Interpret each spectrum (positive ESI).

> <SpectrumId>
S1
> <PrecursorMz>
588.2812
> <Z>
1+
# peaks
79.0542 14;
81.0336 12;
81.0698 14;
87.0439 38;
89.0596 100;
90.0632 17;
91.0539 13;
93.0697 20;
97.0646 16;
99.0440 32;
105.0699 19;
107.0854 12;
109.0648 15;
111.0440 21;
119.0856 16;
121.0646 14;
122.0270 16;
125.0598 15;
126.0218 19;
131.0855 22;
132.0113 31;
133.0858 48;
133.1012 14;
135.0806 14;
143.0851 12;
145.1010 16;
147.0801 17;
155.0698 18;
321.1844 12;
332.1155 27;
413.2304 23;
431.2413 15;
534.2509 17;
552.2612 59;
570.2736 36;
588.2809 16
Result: Best ion formula, uncertain: C26H47NNaO10S+. Another ion of the same compound would help confirm this. Elutes at 585 s.
Annotated peaks: 588.2809 C26H47NNaO10S+ precursor; 332.1155 C14H22NO6S+; 155.0698 C8H11O3+; 147.0801 C10H11O+; 145.1010 C11H13+; 143.0851 C11H11+; 135.0806 C9H11O+; 133.1012 C10H13+; 133.0858 C6H13O3+; 132.0113 C4H6NO2S+; 131.0855 C10H11+; 126.0218 C2H8NO3S+; 125.0598 C7H9O2+; 122.0270 C3H8NO2S+; 121.0646 C8H9O+; 119.0856 C9H11+; 111.0440 C6H7O2+; 109.0648 C7H9O+; 107.0854 C8H11+; 105.0699 C8H9+; 99.0440 C5H7O2+; 97.0646 C6H9O+; 93.0697 C7H9+; 91.0539 C7H7+; 89.0596 C4H9O2+; 87.0439 C4H7O2+; 81.0698 C6H9+; 81.0336 C5H5O+; 79.0542 C6H7+

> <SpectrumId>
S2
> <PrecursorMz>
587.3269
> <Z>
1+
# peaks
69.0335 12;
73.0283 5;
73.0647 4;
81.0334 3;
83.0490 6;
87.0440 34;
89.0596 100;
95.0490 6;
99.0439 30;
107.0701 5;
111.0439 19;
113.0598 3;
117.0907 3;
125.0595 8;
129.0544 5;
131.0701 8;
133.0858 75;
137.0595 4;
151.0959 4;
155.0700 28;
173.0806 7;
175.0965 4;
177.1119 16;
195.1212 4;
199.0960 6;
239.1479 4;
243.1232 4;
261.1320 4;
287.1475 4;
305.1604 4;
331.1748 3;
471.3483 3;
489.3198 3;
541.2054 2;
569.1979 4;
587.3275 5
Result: Likely formula C26H50O14 ([M+H]+, ion C26H51O14+). Elutes at 586 s.
Annotated peaks: 587.3275 C26H51O14+ precursor; 287.1475 C14H23O6+; 261.1320 C12H21O6+; 243.1232 C12H19O5+; 199.0960 C10H15O4+; 177.1119 C8H17O4+; 173.0806 C8H13O4+; 155.0700 C8H11O3+; 133.0858 C6H13O3+; 131.0701 C6H11O3+; 129.0544 C6H9O3+; 125.0595 C7H9O2+; 111.0439 C6H7O2+; 107.0701 C4H11O3+; 99.0439 C5H7O2+; 95.0490 C6H7O+; 89.0596 C4H9O2+; 87.0440 C4H7O2+; 83.0490 C5H7O+; 73.0283 C3H5O2+; 69.0335 C4H5O+
Possible structures for C26H50O14 [M+H]+ (probability): OCCOCCOCCOCCOCCOC1COC2C(OCCOCCOCCOCCOCCO)COC12 (in silico) (9%); O=C(CCCCC(=O)OCCOCCOCCOCCOCCO)OCCOCCOCCOCCOCCO (in silico) (4%); other (87%)

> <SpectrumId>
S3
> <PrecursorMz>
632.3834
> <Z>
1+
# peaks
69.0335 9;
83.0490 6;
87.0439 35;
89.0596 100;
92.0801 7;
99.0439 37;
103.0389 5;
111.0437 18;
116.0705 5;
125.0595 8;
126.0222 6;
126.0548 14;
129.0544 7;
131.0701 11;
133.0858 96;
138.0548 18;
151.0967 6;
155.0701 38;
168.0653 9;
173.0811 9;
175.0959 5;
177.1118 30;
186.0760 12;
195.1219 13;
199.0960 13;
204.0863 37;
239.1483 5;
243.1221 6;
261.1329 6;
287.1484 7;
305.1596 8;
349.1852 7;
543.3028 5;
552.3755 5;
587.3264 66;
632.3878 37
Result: Best ion formula, uncertain: C28H58NO14+. Elutes at 587 s.
Annotated peaks: 632.3878 C28H58NO14+ precursor; 587.3264 C26H51O14+ (loss of C2H7N); 552.3755 C27H54NO10+ (loss of CH4O4); 305.1596 C14H25O7+; 287.1484 C14H23O6+; 261.1329 C12H21O6+; 243.1221 C12H19O5+; 239.1483 C10H23O6+; 204.0863 C8H14NO5+; 199.0960 C10H15O4+; 195.1219 C8H19O5+; 186.0760 C8H12NO4+; 177.1118 C8H17O4+; 175.0959 C8H15O4+; 173.0811 C8H13O4+; 168.0653 C8H10NO3+; 155.0701 C8H11O3+; 151.0967 C6H15O4+; 133.0858 C6H13O3+; 131.0701 C6H11O3+; 129.0544 C6H9O3+; 125.0595 C7H9O2+; 111.0437 C6H7O2+; 103.0389 C4H7O3+; 99.0439 C5H7O2+; 89.0596 C4H9O2+; 87.0439 C4H7O2+; 83.0490 C5H7O+; 69.0335 C4H5O+

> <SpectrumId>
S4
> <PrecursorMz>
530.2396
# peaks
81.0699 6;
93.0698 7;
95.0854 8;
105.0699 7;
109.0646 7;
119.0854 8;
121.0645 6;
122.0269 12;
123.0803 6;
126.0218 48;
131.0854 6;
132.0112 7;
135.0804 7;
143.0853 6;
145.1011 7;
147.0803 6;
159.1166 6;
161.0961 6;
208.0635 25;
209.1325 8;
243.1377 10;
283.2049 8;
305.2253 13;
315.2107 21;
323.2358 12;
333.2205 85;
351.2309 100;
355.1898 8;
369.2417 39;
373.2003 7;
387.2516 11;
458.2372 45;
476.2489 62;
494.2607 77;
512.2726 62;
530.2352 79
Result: Fragments with one fitting formula: 159.1166 C12H15+, 145.1011 C11H13+, 143.0853 C11H11+, 135.0804 C9H11O+, 131.0854 C10H11+, 123.0803 C8H11O+, 121.0645 C8H9O+, 119.0854 C9H11+, 109.0646 C7H9O+, 105.0699 C8H9+, 95.0854 C7H11+, 93.0698 C7H9+, 81.0699 C6H9+. No confident formula. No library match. Elutes at 587 s.

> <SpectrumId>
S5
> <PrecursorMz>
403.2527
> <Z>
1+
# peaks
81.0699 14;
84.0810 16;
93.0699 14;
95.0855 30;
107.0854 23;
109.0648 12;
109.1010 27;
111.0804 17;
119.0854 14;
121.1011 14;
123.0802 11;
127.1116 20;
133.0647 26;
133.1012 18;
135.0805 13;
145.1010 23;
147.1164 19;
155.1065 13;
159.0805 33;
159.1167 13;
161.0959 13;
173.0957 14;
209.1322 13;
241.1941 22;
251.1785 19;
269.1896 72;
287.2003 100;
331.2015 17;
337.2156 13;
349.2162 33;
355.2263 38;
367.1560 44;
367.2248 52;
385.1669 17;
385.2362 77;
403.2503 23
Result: Fragments with one fitting formula: 159.1167 C12H15+, 155.1065 C9H15O2+, 147.1164 C11H15+, 145.1010 C11H13+, 135.0805 C9H11O+, 133.1012 C10H13+, 127.1116 C8H15O+, 123.0802 C8H11O+, 121.1011 C9H13+, 119.0854 C9H11+, 111.0804 C7H11O+, 109.1010 C8H13+, 109.0648 C7H9O+, 107.0854 C8H11+, 95.0855 C7H11+, 93.0699 C7H9+, 84.0810 C5H10N+, 81.0699 C6H9+. No confident formula. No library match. Elutes at 588 s.

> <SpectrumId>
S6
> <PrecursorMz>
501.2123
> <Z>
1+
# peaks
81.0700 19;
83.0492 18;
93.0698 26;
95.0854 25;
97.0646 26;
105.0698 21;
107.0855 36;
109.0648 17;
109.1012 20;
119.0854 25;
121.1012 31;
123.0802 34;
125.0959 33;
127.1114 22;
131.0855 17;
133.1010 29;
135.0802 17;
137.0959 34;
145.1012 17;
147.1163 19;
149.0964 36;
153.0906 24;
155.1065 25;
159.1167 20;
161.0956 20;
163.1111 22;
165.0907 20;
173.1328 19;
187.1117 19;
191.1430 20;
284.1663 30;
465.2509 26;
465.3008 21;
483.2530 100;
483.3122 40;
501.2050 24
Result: Fragments with one fitting formula: 173.1328 C13H17+, 159.1167 C12H15+, 155.1065 C9H15O2+, 149.0964 C10H13O+, 147.1163 C11H15+, 145.1012 C11H13+, 137.0959 C9H13O+, 135.0802 C9H11O+, 133.1010 C10H13+, 131.0855 C10H11+, 127.1114 C8H15O+, 125.0959 C8H13O+, 123.0802 C8H11O+, 121.1012 C9H13+, 119.0854 C9H11+, 109.1012 C8H13+, 109.0648 C7H9O+, 107.0855 C8H11+, 105.0698 C8H9+, 97.0646 C6H9O+, 95.0854 C7H11+, 93.0698 C7H9+, 83.0492 C5H7O+, 81.0700 C6H9+. No confident formula. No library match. Elutes at 588 s.

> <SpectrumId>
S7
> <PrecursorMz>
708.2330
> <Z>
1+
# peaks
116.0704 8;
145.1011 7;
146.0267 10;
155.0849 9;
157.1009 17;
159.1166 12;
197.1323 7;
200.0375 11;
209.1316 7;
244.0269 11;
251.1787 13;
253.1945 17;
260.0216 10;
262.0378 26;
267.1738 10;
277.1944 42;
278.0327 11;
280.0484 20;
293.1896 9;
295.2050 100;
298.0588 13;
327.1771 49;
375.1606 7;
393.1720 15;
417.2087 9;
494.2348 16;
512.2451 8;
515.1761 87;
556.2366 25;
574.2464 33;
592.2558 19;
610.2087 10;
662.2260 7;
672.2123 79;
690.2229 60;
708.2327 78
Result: Mass differences fit H2O to 690.2229, 2 H2O to 672.2123. Fragments with one fitting formula: 159.1166 C12H15+, 157.1009 C12H13+, 155.0849 C12H11+, 145.1011 C11H13+, 116.0704 C5H10NO2+. No confident formula. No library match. Elutes at 589 s.

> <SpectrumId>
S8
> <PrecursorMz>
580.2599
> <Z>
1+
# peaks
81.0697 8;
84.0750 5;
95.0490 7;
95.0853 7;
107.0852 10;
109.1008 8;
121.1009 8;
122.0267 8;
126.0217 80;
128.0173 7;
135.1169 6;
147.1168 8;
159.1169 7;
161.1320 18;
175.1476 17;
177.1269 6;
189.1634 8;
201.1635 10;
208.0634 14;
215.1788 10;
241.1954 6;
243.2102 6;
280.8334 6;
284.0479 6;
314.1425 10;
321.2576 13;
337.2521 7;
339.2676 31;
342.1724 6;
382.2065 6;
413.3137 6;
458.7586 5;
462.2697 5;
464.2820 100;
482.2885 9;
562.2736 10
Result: [M+H]+ of C26H45NO9S2; best candidate, uncertain: taurodeoxycholic acid 3-sulfate, CC(CCC(=O)NCCS(=O)(=O)O)C1CCC2C3CCC4CC(OS(=O)(=O)O)CCC4(C)C3CC(O)C12C. Likely class: Steroids and steroid derivatives. Elutes at 589 s.
Annotated peaks: 342.1724 C17H28NO4S+; 339.2676 C24H35O+; 337.2521 C24H33O+; 321.2576 C24H33+; 314.1425 C15H24NO4S+; 243.2102 C18H27+; 241.1954 C18H25+; 215.1788 C16H23+; 208.0634 C7H14NO4S+; 201.1635 C15H21+; 189.1634 C14H21+; 177.1269 C12H17O+; 175.1476 C13H19+; 161.1320 C12H17+; 159.1169 C12H15+; 147.1168 C11H15+; 135.1169 C10H15+; 126.0217 C2H8NO3S+; 122.0267 C3H8NO2S+; 121.1009 C9H13+; 109.1008 C8H13+; 107.0852 C8H11+; 95.0853 C7H11+; 95.0490 C6H7O+; 81.0697 C6H9+
Possible structures for C26H45NO9S2 [M+H]+ (probability): taurodeoxycholic acid 3-sulfate, CC(CCC(=O)NCCS(=O)(=O)O)C1CCC2C3CCC4CC(OS(=O)(=O)O)CCC4(C)C3CC(O)C12C (52%); Taurochenodeoxycholic acid 7-sulfate, CC(CCC(=O)NCCS(=O)(=O)O)C1CCC2C3C(OS(=O)(=O)O)CC4CC(O)CCC4(C)C3CCC12C (4%); other (44%)

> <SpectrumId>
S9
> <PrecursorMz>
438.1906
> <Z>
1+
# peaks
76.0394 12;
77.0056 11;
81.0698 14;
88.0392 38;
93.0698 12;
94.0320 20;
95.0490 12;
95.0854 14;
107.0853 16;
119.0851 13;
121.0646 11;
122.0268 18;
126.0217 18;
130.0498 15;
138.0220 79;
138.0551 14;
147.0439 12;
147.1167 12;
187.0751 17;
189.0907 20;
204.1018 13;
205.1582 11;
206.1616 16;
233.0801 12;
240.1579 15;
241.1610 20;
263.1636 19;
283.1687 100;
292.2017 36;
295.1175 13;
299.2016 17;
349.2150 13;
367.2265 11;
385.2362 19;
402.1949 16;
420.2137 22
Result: Best ion formula, uncertain: C20H33NNaO6S+. Another ion of the same compound would help confirm this. Elutes at 589 s.
Annotated peaks: 402.1949 C19H32NO6S+ (loss of CHNa); 295.1175 C15H19O6+; 283.1687 C19H23O2+; 263.1636 C16H23O3+; 241.1610 C14H25OS+; 233.0801 C13H13O4+; 205.1582 C14H21O+; 204.1018 C12H14NO2+; 189.0907 C12H13O2+; 147.1167 C11H15+; 147.0439 C9H7O2+; 138.0551 C7H8NO2+; 138.0220 C3H8NO3S+; 130.0498 C5H8NO3+; 126.0217 C2H8NO3S+; 122.0268 C3H8NO2S+; 121.0646 C8H9O+; 119.0851 C9H11+; 107.0853 C8H11+; 95.0854 C7H11+; 95.0490 C6H7O+; 94.0320 C2H8NOS+; 93.0698 C7H9+; 88.0392 C3H6NO2+; 81.0698 C6H9+; 77.0056 C2H5OS+; 76.0394 C2H6NO2+

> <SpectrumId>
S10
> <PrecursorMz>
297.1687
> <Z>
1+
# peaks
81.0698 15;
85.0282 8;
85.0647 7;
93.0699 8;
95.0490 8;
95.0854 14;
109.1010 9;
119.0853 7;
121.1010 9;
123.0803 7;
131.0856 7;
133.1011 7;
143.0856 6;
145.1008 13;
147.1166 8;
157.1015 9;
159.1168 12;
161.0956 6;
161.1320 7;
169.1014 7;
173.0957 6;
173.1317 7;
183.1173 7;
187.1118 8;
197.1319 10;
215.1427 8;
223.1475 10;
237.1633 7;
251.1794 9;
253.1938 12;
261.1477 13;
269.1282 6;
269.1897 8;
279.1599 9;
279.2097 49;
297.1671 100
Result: Mass differences fit 2 H2O to 261.1477. Fragments with one fitting formula: 173.1317 C13H17+, 169.1014 C13H13+, 161.1320 C12H17+, 159.1168 C12H15+, 157.1015 C12H13+, 147.1166 C11H15+, 145.1008 C11H13+, 143.0856 C11H11+, 133.1011 C10H13+, 131.0856 C10H11+, 123.0803 C8H11O+, 121.1010 C9H13+, 119.0853 C9H11+, 109.1010 C8H13+, 95.0854 C7H11+, 95.0490 C6H7O+, 93.0699 C7H9+, 85.0647 C5H9O+, 85.0282 C4H5O2+, 81.0698 C6H9+. No confident formula. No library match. Elutes at 590 s.

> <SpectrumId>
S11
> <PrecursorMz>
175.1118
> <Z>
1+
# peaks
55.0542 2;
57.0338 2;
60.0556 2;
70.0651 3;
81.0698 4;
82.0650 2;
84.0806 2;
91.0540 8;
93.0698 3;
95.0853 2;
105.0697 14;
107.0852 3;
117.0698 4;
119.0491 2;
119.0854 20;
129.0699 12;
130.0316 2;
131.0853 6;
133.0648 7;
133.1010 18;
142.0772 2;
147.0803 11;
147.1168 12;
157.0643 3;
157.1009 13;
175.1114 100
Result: Mass differences fit H2O to 157.1009, CO to 147.1168, C2H2O to 133.1010, C2H6O to 129.0699. Fragments with one fitting formula: 157.1009 C12H13+, 147.1168 C11H15+, 133.1010 C10H13+, 131.0853 C10H11+, 129.0699 C10H9+, 119.0854 C9H11+, 117.0698 C9H9+, 107.0852 C8H11+, 105.0697 C8H9+, 95.0853 C7H11+, 93.0698 C7H9+, 91.0540 C7H7+, 81.0698 C6H9+, 57.0338 C3H5O+, 55.0542 C4H7+. No confident formula. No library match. Elutes at 590 s.

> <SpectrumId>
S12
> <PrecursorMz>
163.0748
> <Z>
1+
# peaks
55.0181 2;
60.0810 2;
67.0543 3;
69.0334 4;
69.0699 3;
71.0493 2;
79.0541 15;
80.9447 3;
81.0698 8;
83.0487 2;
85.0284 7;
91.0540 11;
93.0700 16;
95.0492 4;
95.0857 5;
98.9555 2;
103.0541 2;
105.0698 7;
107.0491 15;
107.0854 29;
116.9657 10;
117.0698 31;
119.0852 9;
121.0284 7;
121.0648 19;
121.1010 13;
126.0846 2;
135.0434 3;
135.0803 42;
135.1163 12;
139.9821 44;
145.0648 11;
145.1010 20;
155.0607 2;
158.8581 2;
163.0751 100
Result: The ion is C10H11O2+. Elutes at 590 s.
Annotated peaks: 163.0751 C10H11O2+ precursor; 145.0648 C10H9O+ (loss of H2O); 135.0803 C9H11O+ (loss of CO); 135.0434 C8H7O2+ (loss of C2H4); 121.0648 C8H9O+ (loss of C2H2O); 121.0284 C7H5O2+ (loss of C3H6); 119.0852 C9H11+ (loss of CO2); 117.0698 C9H9+ (loss of CH2O2); 107.0854 C8H11+ (loss of C2O2); 107.0491 C7H7O+ (loss of C3H4O); 105.0698 C8H9+ (loss of C2H2O2); 103.0541 C8H7+ (loss of C2H4O2); 95.0492 C6H7O+ (loss of C4H4O); 93.0700 C7H9+ (loss of C3H2O2); 91.0540 C7H7+ (loss of C3H4O2); 85.0284 C4H5O2+ (loss of C6H6); 83.0487 C5H7O+ (loss of C5H4O); 81.0698 C6H9+ (loss of C4H2O2); 79.0541 C6H7+ (loss of C4H4O2); 71.0493 C4H7O+ (loss of C6H4O); 69.0334 C4H5O+ (loss of C6H6O); 67.0543 C5H7+ (loss of C5H4O2); 55.0181 C3H3O+

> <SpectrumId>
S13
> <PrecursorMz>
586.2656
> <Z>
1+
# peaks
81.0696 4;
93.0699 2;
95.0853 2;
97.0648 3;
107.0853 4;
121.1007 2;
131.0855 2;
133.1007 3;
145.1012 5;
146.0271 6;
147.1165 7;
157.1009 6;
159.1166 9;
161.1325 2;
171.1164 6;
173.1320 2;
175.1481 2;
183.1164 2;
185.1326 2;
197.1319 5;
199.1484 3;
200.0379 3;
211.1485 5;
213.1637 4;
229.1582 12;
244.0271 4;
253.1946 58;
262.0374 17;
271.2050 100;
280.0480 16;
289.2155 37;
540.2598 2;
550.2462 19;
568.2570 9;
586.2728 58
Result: Mass differences fit 2 H2O to 550.2462. Tentative formulas, best first: C28H44NO10S+ (score 0.50, explains 100%). Assuming C28H44NO10S+: main product ions: 568.2570 C28H42NO9S+, 550.2462 C28H40NO8S+, 289.2155 C19H29O2+, 280.0480 C9H14NO7S+, 271.2050 C19H27O+, 262.0374 C9H12NO6S+, 253.1946 C19H25+, 244.0271 C9H10NO5S+, 229.1582 C16H21O+, 213.1637 C16H21+, 211.1485 C16H19+, 197.1319 C15H17+, 171.1164 C13H15+, 159.1166 C12H15+, 157.1009 C12H13+, 147.1165 C11H15+, 146.0271 C5H8NO2S+, 145.1012 C11H13+. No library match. Elutes at 591 s.

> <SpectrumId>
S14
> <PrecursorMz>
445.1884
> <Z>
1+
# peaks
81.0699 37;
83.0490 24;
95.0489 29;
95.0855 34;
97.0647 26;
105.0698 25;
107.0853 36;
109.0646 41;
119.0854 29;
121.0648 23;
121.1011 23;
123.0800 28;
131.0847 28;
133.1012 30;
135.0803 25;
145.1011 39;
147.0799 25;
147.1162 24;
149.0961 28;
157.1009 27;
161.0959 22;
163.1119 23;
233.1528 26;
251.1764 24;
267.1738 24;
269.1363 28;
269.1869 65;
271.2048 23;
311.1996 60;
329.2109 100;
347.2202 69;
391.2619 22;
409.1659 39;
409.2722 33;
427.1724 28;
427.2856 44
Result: Fragments with one fitting formula: 163.1119 C11H15O+, 157.1009 C12H13+, 149.0961 C10H13O+, 147.1162 C11H15+, 145.1011 C11H13+, 135.0803 C9H11O+, 133.1012 C10H13+, 131.0847 C10H11+, 123.0800 C8H11O+, 121.1011 C9H13+, 121.0648 C8H9O+, 119.0854 C9H11+, 109.0646 C7H9O+, 107.0853 C8H11+, 105.0698 C8H9+, 97.0647 C6H9O+, 95.0855 C7H11+, 95.0489 C6H7O+, 83.0490 C5H7O+, 81.0699 C6H9+. No confident formula. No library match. Elutes at 592 s.

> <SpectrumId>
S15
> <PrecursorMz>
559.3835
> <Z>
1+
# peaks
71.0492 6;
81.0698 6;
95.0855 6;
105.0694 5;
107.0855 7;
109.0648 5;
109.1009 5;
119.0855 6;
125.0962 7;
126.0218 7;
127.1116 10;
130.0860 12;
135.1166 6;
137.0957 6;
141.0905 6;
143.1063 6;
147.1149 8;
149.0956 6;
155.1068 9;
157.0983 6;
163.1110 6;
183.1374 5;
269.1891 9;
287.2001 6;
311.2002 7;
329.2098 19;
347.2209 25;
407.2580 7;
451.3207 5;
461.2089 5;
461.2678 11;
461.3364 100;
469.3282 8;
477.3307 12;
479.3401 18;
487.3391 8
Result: Fragments with one fitting formula: 155.1068 C9H15O2+, 149.0956 C10H13O+, 143.1063 C8H15O2+, 141.0905 C8H13O2+, 137.0957 C9H13O+, 135.1166 C10H15+, 130.0860 C6H12NO2+, 127.1116 C8H15O+, 125.0962 C8H13O+, 119.0855 C9H11+, 109.1009 C8H13+, 109.0648 C7H9O+, 107.0855 C8H11+, 105.0694 C8H9+, 95.0855 C7H11+, 81.0698 C6H9+, 71.0492 C4H7O+. No confident formula. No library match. Elutes at 593 s.

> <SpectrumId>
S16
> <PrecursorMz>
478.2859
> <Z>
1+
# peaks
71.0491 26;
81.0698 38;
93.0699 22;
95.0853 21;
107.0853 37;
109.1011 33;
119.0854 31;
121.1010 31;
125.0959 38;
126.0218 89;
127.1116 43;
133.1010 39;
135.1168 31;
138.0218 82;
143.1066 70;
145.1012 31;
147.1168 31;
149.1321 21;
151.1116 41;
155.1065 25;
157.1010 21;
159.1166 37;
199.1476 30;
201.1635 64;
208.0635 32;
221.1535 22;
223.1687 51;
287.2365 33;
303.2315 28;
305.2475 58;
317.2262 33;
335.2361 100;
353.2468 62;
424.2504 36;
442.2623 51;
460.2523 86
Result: Fragments with one fitting formula: 159.1166 C12H15+, 157.1010 C12H13+, 155.1065 C9H15O2+, 151.1116 C10H15O+, 149.1321 C11H17+, 147.1168 C11H15+, 145.1012 C11H13+, 143.1066 C8H15O2+, 135.1168 C10H15+, 133.1010 C10H13+, 127.1116 C8H15O+, 125.0959 C8H13O+, 121.1010 C9H13+, 119.0854 C9H11+, 109.1011 C8H13+, 107.0853 C8H11+, 95.0853 C7H11+, 93.0699 C7H9+, 81.0698 C6H9+, 71.0491 C4H7O+. No confident formula. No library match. Elutes at 594 s.

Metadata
Organism: Homo sapiens
Preparation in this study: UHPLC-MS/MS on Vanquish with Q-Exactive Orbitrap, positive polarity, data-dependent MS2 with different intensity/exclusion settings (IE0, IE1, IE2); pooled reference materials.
Sample: material: meconium; method: LC-MS/MS positive, data-dependent MS2 setting IE2
Data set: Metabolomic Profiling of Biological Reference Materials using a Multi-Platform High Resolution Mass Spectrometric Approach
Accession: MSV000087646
